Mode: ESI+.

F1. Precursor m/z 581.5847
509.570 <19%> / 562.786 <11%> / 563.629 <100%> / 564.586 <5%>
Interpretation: Tentative composition C38H77O3+. This ion alone may not settle the call. Retention time: 68.8 min.

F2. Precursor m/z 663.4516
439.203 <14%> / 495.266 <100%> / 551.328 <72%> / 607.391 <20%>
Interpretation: [M+H]+ of C42H63O4P; probably Tris(2,4-di-tert-butylphenyl)phosphate, CC(C)(C)c1ccc(OP(=O)(Oc2ccc(C(C)(C)C)cc2C(C)(C)C)Oc2ccc(C(C)(C)C)cc2C(C)(C)C)c(C(C)(C)C)c1 or a near isomer. (p = 0.75). Retention time: 68.9 min.
Candidates for C42H63O4P [M+H]+, with the chance of each: Tris(2,4-di-tert-butylphenyl)phosphate, CC(C)(C)c1ccc(OP(=O)(Oc2ccc(C(C)(C)C)cc2C(C)(C)C)Oc2ccc(C(C)(C)C)cc2C(C)(C)C)c(C(C)(C)C)c1 (0.40) | tris(3,5-ditert-butylphenyl) phosphate, CC(C)(C)c1cc(OP(=O)(Oc2cc(C(C)(C)C)cc(C(C)(C)C)c2)Oc2cc(C(C)(C)C)cc(C(C)(C)C)c2)cc(C(C)(C)C)c1 (0.04) | something else (0.56)
Peaks: 439.203 = C26H32O4P+ | 495.266 = C30H40O4P+ | 551.328 = C34H48O4P+ | 607.391 = C38H56O4P+ (loss of C4H8)

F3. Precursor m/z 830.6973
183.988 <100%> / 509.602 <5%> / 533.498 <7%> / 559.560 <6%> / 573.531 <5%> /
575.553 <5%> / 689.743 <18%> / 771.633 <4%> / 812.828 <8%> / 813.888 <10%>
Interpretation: Tentative composition C48H97NO7P+. Retention time: 69.0 min.

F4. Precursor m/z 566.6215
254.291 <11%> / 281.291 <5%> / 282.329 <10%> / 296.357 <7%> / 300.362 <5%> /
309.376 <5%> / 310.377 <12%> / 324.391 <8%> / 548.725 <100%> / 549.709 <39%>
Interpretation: Reads as inorganic or metal-containing ion. (p = 0.80). Retention time: 69.0 min.

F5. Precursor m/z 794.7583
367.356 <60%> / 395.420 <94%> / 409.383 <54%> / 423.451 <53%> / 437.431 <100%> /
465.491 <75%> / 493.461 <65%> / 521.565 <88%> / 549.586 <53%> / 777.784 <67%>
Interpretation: Tentative composition C50H100NO5+. Retention time: 69.1 min.

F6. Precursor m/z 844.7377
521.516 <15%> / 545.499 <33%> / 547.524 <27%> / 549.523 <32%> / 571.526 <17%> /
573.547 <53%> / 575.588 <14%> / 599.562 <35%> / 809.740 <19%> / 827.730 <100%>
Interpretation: Tentative composition C53H98NO6+. A better scan would help confirm this. Retention time: 69.2 min.

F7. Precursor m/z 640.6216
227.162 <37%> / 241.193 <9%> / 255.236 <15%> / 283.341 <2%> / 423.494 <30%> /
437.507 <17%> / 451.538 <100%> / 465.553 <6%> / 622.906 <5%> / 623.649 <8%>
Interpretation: Tentative composition C40H82NO4+. Some main peaks are unassigned, so the spectrum may be mixed. Retention time: 69.2 min.

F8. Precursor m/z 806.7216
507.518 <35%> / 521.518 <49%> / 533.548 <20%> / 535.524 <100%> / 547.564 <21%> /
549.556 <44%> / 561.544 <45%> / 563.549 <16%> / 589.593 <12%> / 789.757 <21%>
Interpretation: Tentative composition C50H96NO6+. A better scan would help confirm this. Retention time: 69.3 min.

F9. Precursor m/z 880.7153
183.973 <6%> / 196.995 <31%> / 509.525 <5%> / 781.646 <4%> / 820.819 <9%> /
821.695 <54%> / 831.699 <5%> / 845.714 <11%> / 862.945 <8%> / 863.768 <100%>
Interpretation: Tentative composition C52H99NO7P+. A better scan would help confirm this. Retention time: 69.3 min.

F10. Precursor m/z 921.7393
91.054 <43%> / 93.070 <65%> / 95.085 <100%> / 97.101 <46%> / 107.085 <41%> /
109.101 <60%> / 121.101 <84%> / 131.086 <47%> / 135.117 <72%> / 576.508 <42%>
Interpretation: Fragments with one fitting formula: 135.117 C10H15+, 131.086 C10H11+, 121.101 C9H13+, 109.101 C8H13+, 107.085 C8H11+, 97.101 C7H13+, 95.085 C7H11+, 93.070 C7H9+, 91.054 C7H7+. No formula scored well. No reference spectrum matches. Retention time: 69.4 min.

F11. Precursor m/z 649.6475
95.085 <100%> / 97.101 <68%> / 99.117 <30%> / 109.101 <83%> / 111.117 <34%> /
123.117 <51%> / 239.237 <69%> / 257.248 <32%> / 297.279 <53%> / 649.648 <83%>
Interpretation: Formula candidates: C43H85O3+ (100% of fragment height). If right, neutral C43H84O3, [M+H]+. Under C43H85O3+: fragments: 297.279 C19H37O2+, 257.248 C16H33O2+, 239.237 C16H31O+, 123.117 C9H15+, 111.117 C8H15+, 109.101 C8H13+, 99.117 C7H15+, 97.101 C7H13+, 95.085 C7H11+. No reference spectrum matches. Retention time: 69.4 min.

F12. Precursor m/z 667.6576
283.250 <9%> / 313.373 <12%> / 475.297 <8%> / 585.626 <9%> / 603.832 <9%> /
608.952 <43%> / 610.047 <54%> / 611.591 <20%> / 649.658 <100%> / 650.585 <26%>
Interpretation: Tentative composition C43H87O4+. A better scan would help confirm this. Some main peaks are unassigned, so the spectrum may be mixed. Retention time: 69.4 min.

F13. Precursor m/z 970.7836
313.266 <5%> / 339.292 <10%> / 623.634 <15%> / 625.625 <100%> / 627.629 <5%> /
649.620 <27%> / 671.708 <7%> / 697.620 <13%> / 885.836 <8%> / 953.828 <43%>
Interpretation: Tentative composition C63H104NO6+. Retention time: 69.4 min.

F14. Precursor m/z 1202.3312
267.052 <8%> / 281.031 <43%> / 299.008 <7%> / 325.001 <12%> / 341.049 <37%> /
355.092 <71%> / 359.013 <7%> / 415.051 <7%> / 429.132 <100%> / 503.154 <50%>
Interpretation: Reads as siloxane background ion. A better scan would help confirm this. (p = 0.93). Retention time: 69.5 min.

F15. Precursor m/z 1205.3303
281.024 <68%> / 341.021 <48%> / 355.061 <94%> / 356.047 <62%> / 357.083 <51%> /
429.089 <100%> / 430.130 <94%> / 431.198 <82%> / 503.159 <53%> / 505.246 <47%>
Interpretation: Reads as siloxane background ion. A better scan would help confirm this. (p = 0.93). Retention time: 69.5 min.

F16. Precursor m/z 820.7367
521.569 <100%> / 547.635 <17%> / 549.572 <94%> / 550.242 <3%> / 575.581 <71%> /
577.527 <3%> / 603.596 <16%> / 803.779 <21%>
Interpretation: The ion is C51H98NO6+. A better scan would help confirm this. Retention time: 69.6 min.

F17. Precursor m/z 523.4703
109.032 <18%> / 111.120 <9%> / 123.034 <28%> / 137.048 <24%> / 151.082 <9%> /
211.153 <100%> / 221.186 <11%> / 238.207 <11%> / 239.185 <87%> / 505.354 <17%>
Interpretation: The ion is C33H63O4+. A better scan would help confirm this. Retention time: 69.6 min.

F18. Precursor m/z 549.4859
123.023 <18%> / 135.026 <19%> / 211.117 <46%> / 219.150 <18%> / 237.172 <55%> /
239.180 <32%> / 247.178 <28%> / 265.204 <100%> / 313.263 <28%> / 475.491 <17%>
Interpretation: The ion is C35H65O4+. A better scan would help confirm this. Some main peaks are unassigned, so the spectrum may be mixed. Retention time: 69.6 min.

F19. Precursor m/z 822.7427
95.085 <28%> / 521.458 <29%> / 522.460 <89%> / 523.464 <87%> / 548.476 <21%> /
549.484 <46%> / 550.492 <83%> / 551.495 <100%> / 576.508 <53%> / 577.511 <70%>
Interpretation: Tentative composition C51H98NO6+. What was isolated is the M+2 isotope of that ion. Retention time: 69.6 min.

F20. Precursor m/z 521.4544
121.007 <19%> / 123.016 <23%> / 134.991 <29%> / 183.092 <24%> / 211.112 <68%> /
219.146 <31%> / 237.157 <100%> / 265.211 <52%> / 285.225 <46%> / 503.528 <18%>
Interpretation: The ion is C33H61O4+. A better scan would help confirm this. Some main peaks are unassigned, so the spectrum may be mixed. Retention time: 69.7 min.

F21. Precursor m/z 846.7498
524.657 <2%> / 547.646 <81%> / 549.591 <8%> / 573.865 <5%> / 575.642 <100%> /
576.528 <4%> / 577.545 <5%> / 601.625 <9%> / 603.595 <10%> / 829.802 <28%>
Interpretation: Tentative composition C53H100NO6+. A better scan would help confirm this. Retention time: 69.7 min.

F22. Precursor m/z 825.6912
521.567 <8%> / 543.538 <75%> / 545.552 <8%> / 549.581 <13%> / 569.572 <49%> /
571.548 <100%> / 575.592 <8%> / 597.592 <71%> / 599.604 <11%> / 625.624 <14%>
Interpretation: The ion is C51H94NaO6+. A better scan would help confirm this. Retention time: 69.7 min.

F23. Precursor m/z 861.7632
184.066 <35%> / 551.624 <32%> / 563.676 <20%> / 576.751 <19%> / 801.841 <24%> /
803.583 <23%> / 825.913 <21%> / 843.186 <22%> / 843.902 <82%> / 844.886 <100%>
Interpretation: Tentative composition C53H101N2O6+. This ion alone may not settle the call. Retention time: 69.7 min.

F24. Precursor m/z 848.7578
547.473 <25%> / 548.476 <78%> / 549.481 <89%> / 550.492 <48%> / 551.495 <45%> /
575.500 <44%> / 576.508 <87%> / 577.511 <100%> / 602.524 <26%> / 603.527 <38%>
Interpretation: Tentative composition C53H100NO6+. What was isolated is the M+2 isotope of that ion. Retention time: 69.8 min.

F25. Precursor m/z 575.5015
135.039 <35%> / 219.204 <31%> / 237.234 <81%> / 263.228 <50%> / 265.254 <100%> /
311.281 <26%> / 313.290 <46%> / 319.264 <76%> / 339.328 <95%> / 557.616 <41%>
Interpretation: Tentative composition C37H67O4+. Retention time: 69.9 min.

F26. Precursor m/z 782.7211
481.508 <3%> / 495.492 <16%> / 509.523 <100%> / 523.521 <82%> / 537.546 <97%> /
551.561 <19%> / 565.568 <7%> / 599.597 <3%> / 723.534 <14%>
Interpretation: Tentative composition C48H96NO6+. Retention time: 69.9 min.

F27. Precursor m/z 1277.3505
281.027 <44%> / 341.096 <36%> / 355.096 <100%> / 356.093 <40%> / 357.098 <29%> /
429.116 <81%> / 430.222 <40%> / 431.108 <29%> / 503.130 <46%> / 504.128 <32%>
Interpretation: Reads as siloxane background ion. A better scan would help confirm this. (p = 0.93). Retention time: 70.0 min.

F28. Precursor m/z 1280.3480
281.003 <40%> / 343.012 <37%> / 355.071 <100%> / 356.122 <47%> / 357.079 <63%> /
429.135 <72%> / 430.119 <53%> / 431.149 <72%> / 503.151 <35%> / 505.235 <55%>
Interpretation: Reads as siloxane background ion. A better scan would help confirm this. (p = 0.93). Retention time: 70.1 min.

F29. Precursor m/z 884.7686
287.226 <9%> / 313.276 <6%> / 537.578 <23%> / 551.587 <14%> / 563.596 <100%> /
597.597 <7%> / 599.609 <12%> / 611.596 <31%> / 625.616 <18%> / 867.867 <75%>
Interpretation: Tentative composition C56H102NO6+. A better scan would help confirm this. Retention time: 70.1 min.

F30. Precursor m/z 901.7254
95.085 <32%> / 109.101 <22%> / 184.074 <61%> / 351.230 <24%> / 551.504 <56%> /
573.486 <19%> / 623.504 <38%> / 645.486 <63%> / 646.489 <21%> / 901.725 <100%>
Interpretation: Fragments with one fitting formula: 109.101 C8H13+, 95.085 C7H11+. No formula scored well. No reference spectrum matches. Retention time: 70.1 min.

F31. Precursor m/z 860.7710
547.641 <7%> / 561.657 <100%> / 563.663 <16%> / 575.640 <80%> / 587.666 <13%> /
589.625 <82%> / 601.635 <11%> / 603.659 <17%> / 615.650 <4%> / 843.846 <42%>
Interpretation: Tentative composition C54H102NO6+. A better scan would help confirm this. Retention time: 70.2 min.

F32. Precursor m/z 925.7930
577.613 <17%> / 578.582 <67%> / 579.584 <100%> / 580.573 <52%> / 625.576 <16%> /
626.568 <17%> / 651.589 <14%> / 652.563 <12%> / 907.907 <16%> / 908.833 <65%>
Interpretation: Tentative composition C58H105N2O6+. This ion alone may not settle the call. Retention time: 70.2 min.

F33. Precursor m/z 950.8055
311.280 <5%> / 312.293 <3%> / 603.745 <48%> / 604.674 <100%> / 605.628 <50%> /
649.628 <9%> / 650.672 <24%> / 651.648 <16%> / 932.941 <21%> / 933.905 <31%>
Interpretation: Tentative composition C61H106NO6+. What was isolated is the M+2 isotope of that ion. Retention time: 70.2 min.

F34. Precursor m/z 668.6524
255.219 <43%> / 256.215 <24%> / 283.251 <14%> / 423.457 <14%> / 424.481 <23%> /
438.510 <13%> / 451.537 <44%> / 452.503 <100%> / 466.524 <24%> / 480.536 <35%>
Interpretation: The ion is C42H86NO4+. A better scan would help confirm this. Retention time: 70.2 min.

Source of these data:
Organism or sample type: Homo sapiens
Instrument: LTQ Orbitrap Velos
Method: lipidomics, positive mode
Material: Calu-3 2B4 cells
Time: 3 hours
Treatment: MERS-CoV delta4b mutant infection
Project: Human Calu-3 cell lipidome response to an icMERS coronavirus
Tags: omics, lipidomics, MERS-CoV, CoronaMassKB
